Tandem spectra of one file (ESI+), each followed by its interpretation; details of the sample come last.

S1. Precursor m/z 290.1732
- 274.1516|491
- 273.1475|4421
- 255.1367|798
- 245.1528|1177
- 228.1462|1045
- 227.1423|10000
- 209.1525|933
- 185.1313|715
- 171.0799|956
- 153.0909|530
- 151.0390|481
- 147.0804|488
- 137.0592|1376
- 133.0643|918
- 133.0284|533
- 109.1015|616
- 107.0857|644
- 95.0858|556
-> Ion C17H24NO3+, likely [M+NH4]+ of C17H20O3; structure open. Elutes at 498 s.
Peak formulas, by exact mass: 95.0858 C7H11+ | 107.0857 C8H11+ | 109.1015 C8H13+ | 133.0284 C8H5O2+ | 133.0643 C9H9O+ | 137.0592 C8H9O2+ | 147.0804 C10H11O+ | 151.0390 C8H7O3+ | 153.0909 C9H13O2+ | 171.0799 C12H11O+ | 185.1313 C14H17+ | 209.1525 C13H21O2+ (loss of C4H3NO) | 227.1423 C16H19O+ (loss of CH5NO2) | 245.1528 C16H21O2+ (loss of CH3NO) | 255.1367 C17H19O2+ (loss of H2O + NH3) | 273.1475 C17H21O3+ (loss of NH3)

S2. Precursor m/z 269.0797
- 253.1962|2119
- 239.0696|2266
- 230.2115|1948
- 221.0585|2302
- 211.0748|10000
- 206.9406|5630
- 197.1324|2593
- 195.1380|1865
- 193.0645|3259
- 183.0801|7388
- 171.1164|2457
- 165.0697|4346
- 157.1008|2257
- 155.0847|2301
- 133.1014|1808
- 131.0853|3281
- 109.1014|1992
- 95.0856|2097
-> Tentative composition C16H13O4+. A better scan would help confirm this. Elutes at 523 s.

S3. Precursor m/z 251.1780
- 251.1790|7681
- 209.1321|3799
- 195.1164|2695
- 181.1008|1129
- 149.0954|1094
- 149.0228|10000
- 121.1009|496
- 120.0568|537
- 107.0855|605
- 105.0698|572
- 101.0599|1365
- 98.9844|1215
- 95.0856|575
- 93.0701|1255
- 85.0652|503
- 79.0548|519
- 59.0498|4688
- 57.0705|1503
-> Tentative composition C19H23+. Another ion of the same compound would help confirm this. Much of the strong signal is not assigned to this ion. Elutes at 524 s.

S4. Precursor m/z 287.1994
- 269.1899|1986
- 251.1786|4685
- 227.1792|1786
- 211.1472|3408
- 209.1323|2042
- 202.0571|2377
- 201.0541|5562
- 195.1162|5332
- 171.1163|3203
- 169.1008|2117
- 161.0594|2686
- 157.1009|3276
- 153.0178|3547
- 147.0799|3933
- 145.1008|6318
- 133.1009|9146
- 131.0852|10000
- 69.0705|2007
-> Ion C19H27O2+, likely [M+H]+ of C19H26O2; structure open. Elutes at 545 s.
Peak formulas, by exact mass: 69.0705 C5H9+ | 131.0852 C10H11+ | 133.1009 C10H13+ | 145.1008 C11H13+ | 147.0799 C10H11O+ | 157.1009 C12H13+ | 161.0594 C10H9O2+ | 169.1008 C13H13+ | 171.1163 C13H15+ | 209.1323 C16H17+ (loss of C3H10O2) | 211.1472 C16H19+ (loss of C3H8O2) | 227.1792 C17H23+ (loss of C2H4O2) | 251.1786 C19H23+ (loss of 2 H2O) | 269.1899 C19H25O+ (loss of H2O)

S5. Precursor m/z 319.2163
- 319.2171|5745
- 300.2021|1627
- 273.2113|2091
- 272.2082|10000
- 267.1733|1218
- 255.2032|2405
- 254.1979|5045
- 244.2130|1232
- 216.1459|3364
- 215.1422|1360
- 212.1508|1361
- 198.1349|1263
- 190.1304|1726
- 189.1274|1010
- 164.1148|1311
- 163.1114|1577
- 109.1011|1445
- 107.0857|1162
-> Fragments with one fitting formula: 109.1011 C8H13+, 107.0857 C8H11+. No confident formula. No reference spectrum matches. Elutes at 563 s.

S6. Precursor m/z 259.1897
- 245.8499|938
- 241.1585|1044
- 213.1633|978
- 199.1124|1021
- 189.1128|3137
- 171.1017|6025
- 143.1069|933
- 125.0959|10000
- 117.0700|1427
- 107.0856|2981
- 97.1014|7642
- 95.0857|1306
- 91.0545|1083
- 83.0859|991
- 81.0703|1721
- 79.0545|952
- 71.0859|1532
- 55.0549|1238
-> Ion C14H27O4+, likely [M+H]+ of C14H26O4; structure open. Class: Fatty Acyls. Elutes at 564 s.
Possible structures for C14H26O4 [M+H]+ (probability): 9-(3-methylbutoxy)-9-oxononanoic acid, CC(C)CCOC(=O)CCCCCCCC(=O)O: 0.33 | 9-oxo-9-pentoxynonanoic acid, CCCCCOC(=O)CCCCCCCC(=O)O: 0.14 | 8-hexanoyloxyoctanoic acid, CCCCCC(=O)OCCCCCCCC(=O)O (in silico): 0.04 | other: 0.49
Peak formulas, by exact mass: 55.0549 C4H7+ | 71.0859 C5H11+ | 79.0545 C6H7+ | 81.0703 C6H9+ | 83.0859 C6H11+ | 91.0545 C7H7+ | 95.0857 C7H11+ | 97.1014 C7H13+ | 107.0856 C8H11+ | 117.0700 C9H9+ | 125.0959 C8H13O+ | 143.1069 C8H15O2+ | 171.1017 C9H15O3+ (loss of C5H12O) | 189.1128 C9H17O4+ (loss of C5H10)

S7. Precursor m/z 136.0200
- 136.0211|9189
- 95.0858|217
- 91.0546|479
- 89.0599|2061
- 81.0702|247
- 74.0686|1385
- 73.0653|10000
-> No confident formula. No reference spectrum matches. Elutes at 576 s.

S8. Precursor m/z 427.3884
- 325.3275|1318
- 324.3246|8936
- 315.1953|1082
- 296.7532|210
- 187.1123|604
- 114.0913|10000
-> Tentative composition C25H51N2O3+. Elutes at 577 s.
Possible structures for C25H50N2O3 [M+H]+ (probability): CC(C)CCCCCCCCCCCCCCC(=O)NCCC[N+]1([O-])CCOCC1: 0.20 | carboxymethyl-dimethyl-[3-(octadecanoylamino)propyl]azanium, CCCCCCCCCCCCCCCCCC(=O)NCCC[N+](C)(C)CC(=O)[O-]: 0.07 | other: 0.73
Peak formulas, by exact mass: 114.0913 C6H12NO+ | 187.1123 C13H15O+ | 324.3246 C21H42NO+

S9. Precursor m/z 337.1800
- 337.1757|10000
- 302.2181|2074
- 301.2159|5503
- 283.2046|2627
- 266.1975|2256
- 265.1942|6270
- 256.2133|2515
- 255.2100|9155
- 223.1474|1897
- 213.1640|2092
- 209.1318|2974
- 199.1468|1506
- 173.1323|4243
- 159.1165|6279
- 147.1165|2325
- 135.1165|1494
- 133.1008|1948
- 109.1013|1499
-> Fragments with one fitting formula: 173.1323 C13H17+, 159.1165 C12H15+, 147.1165 C11H15+, 135.1165 C10H15+, 133.1008 C10H13+, 109.1013 C8H13+. No confident formula. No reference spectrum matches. Elutes at 577 s.

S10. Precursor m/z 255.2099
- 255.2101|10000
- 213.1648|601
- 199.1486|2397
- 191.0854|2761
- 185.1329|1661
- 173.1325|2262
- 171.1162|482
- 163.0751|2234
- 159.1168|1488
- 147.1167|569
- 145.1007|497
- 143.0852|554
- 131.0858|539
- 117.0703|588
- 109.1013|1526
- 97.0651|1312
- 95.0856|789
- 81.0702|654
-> Ion formula C19H27+; adduct and structure open. Elutes at 580 s.
Peak formulas, by exact mass: 81.0702 C6H9+ | 95.0856 C7H11+ | 109.1013 C8H13+ | 117.0703 C9H9+ | 131.0858 C10H11+ | 143.0852 C11H11+ | 145.1007 C11H13+ | 147.1167 C11H15+ | 159.1168 C12H15+ (loss of C7H12) | 171.1162 C13H15+ (loss of C6H12) | 173.1325 C13H17+ (loss of C6H10) | 185.1329 C14H17+ (loss of C5H10) | 199.1486 C15H19+ (loss of C4H8) | 213.1648 C16H21+ (loss of C3H6) | 255.2101 precursor

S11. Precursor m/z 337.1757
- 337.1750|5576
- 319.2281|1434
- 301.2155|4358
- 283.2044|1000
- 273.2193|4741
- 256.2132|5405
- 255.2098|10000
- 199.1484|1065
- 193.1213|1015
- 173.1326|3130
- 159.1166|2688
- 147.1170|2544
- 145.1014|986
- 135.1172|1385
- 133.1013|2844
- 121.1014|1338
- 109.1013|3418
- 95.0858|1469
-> Tentative composition C17H25N2O5+. This spectrum alone may not be enough to confirm it. Elutes at 588 s.

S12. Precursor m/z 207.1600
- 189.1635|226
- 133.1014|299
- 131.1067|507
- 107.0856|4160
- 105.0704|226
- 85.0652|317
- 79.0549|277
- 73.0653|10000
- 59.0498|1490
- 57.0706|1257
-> Tentative composition C10H23O4+. Elutes at 592 s.
Possible structures for C10H22O4 [M+H]+ (probability): COCC(C)OCC(C)OCC(C)O: 0.34 | 1-[2-(2-methoxypropoxy)propoxy]propan-2-ol, COC(C)COC(C)COCC(C)O: 0.03 | other: 0.63
Peak formulas, by exact mass: 57.0706 C4H9+ | 59.0498 C3H7O+ | 73.0653 C4H9O+ | 107.0856 C8H11+ | 131.1067 C7H15O2+ (loss of C3H8O2)

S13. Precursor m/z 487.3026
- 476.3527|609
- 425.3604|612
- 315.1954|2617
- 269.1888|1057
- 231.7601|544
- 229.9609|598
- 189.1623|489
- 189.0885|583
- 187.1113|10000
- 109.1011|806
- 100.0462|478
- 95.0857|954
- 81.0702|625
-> Tentative composition C29H43O6+. Elutes at 610 s.
Peak formulas, by exact mass: 81.0702 C6H9+ | 95.0857 C7H11+ | 109.1011 C8H13+ | 187.1113 C13H15O+ | 269.1888 C19H25O+ | 315.1954 C20H27O3+

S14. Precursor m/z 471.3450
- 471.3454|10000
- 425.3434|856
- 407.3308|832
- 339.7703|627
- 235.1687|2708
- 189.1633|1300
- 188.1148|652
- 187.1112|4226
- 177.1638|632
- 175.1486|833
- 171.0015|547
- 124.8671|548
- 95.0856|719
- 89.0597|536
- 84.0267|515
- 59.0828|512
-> Tentatively enoxolone, CC1(C(=O)O)CCC2(C)CCC3(C)C(=CC(=O)C4C5(C)CCC(O)C(C)(C)C5CCC43C)C2C1 or a related isomer (C30H46O4, [M+H]+). Class: Prenol lipids. Elutes at 612 s.
Possible structures for C30H46O4 [M+H]+ (probability): enoxolone, CC1(C(=O)O)CCC2(C)CCC3(C)C(=CC(=O)C4C5(C)CCC(O)C(C)(C)C5CCC43C)C2C1: 0.39 | Obtusilin, CC1CCC2(C(=O)O)CCC3(C)C(=CC(=O)C4C5(C)CCC(O)C(C)(C)C5CCC43C)C2C1C: 0.14 | CC1(C)CCC2(C(=O)O)CCC3(C)C(=CC(=O)C4C5(C)CCC(O)C(C)(C)C5CCC43C)C2C1: 0.05 | COC(=O)C1CCC2(C)CCC3(C)C(=CC(=O)C4C5(C)CCC(O)C(C)(C)C5CCC43C)C2C1: 0.05 | other: 0.37
Peak formulas, by exact mass: 95.0856 C7H11+ | 175.1486 C13H19+ | 177.1638 C13H21+ | 187.1112 C13H15O+ | 189.1633 C14H21+ | 235.1687 C15H23O2+ | 407.3308 C29H43O+ (loss of CH2O2 + H2O) | 471.3454 precursor

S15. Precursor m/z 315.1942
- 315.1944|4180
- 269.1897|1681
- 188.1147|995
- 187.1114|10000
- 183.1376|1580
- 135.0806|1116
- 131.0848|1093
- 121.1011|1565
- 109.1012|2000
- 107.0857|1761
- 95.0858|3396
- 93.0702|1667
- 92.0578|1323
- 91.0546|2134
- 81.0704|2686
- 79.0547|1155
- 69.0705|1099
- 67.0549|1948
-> Ion formula C20H27O3+; adduct and structure open. Class: Prenol lipids. A better scan would help confirm this. Elutes at 616 s.
Peak formulas, by exact mass: 67.0549 C5H7+ | 69.0705 C5H9+ | 79.0547 C6H7+ | 81.0704 C6H9+ | 91.0546 C7H7+ | 93.0702 C7H9+ | 95.0858 C7H11+ | 107.0857 C8H11+ | 109.1012 C8H13+ | 121.1011 C9H13+ | 131.0848 C10H11+ | 135.0806 C9H11O+ | 183.1376 C11H19O2+ | 187.1114 C13H15O+ | 269.1897 C19H25O+ (loss of CH2O2) | 315.1944 precursor

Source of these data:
Organisms in the study include: Bacteria, Fungi
Instrument: Q Exactive Plus
Setting: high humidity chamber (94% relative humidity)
Material: building material coupon swab
Dataset: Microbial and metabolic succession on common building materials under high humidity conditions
